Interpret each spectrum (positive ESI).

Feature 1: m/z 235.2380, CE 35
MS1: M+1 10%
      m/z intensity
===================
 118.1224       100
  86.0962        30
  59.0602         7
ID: Ion formula probably C12H31N2O2+. Confidence 0.58. Eluted at 9.3 min.
Peaks: m/z 118.1224 C6H16NO+ (C6H15NO lost); m/z 86.0962 C5H12N+ (C7H19NO2 lost); m/z 59.0602 C2H7N2+ (C10H24O2 lost)

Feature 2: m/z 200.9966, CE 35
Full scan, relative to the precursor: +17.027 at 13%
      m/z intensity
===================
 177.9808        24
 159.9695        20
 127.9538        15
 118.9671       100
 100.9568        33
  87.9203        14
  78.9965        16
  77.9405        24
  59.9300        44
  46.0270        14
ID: Likely inorganic or metal-containing ion. Confidence 0.80. Eluted at 9.3 min.

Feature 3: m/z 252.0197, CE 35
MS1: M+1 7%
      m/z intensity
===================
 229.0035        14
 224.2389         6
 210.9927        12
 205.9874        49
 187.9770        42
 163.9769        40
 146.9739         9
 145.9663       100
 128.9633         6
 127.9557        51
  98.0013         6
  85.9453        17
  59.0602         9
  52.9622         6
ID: Likely inorganic or metal-containing ion. Confidence 0.80. Eluted at 9.3 min.

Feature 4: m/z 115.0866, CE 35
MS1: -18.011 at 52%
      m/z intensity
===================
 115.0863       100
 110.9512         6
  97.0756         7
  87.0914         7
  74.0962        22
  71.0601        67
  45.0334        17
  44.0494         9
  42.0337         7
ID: [M+H]+ of C5H10N2O; best candidate, uncertain: 2-(4,5-dihydro-1H-imidazol-3-ium-3-yl)ethanol, OCC[N+]1=CNCC1. Confidence 0.50. Eluted at 9.3 min.
Candidates for C5H11N2O [M+H]+, with the chance of each: 2-(4,5-dihydro-1H-imidazol-3-ium-3-yl)ethanol, OCC[N+]1=CNCC1: 0.50; other: 0.50
Peaks: m/z 115.0863 precursor; m/z 97.0756 C5H9N2+ (H2O lost); m/z 87.0914 C4H11N2+ (CO lost); m/z 71.0601 C3H7N2+ (C2H4O lost); m/z 45.0334 C2H5O+ (C3H6N2 lost); m/z 44.0494 C2H6N+ (C3H5NO lost); m/z 42.0337 C2H4N+ (C3H7NO lost)

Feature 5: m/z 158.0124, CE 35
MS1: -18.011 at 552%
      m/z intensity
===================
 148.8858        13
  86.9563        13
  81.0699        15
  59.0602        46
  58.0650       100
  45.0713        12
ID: No annotation. Eluted at 9.3 min.

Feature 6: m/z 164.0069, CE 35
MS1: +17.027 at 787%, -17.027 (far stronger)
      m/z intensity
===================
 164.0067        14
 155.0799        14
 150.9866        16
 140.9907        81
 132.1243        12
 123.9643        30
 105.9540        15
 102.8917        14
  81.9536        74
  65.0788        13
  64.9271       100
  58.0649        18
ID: Likely inorganic or metal-containing ion. Confidence 0.80. Eluted at 9.3 min.

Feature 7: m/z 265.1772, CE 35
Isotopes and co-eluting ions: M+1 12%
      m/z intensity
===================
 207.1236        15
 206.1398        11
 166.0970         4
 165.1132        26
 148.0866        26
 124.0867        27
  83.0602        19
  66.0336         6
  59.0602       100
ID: Ranked ion formulas (unconfirmed): C12H21N6O+ 0.73. The first would be C12H20N6O as [M+H]+. Under C12H21N6O+: fragment formulas: 207.1236 C10H15N4O+, 206.1398 C10H16N5+, 166.0970 C8H12N3O+, 165.1132 C8H13N4+, 148.0866 C8H10N3+, 124.0867 C6H10N3+, 83.0602 C4H7N2+, 66.0336 C4H4N+, 59.0602 C2H7N2+. Eluted at 9.3 min.

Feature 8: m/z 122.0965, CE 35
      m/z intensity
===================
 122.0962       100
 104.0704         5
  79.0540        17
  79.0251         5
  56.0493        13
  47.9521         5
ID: Ion C8H12N+, likely [M+H]+ of C8H11N; structure open. Confidence 0.71. The spectrum may be mixed. Eluted at 9.3 min.
Candidates for C8H11N [M+H]+, with the chance of each: 4,4a,7,7a-tetrahydro-1H-cyclopenta[c]pyridine, C1=CC2CC=NCC2C1: 0.08; tricyclo[3.2.1.02,4]oct-6-en-3-amine, NC1C2C3C=CC(C3)C12: 0.05; 1-azabicyclo[3.3.1]nona-3,5-diene, C1=CC2=CCCN(C1)C2: 0.05; 2,6-Xylidine, Cc1cccc(C)c1N: 0.05; 2,3,3a,7a-tetrahydro-1H-indole, C1=CC2CCNC2C=C1: 0.04; other: 0.73
Peaks: m/z 122.0962 precursor; m/z 79.0540 C6H7+ (C2H5N lost); m/z 56.0493 C3H6N+ (C5H6 lost)

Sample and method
Source: Homo sapiens
Mass spectrometer: Thermo Orbitrap Fusion Lumos Tribrid
Sample metadata: health: leukemia, short-term responder to CD19 CAR T therapy; method: HILIC positive mode; material: CAR-T cells; treatment: rapamycin (mTOR inhibitor); outcome: Short term responders
Title: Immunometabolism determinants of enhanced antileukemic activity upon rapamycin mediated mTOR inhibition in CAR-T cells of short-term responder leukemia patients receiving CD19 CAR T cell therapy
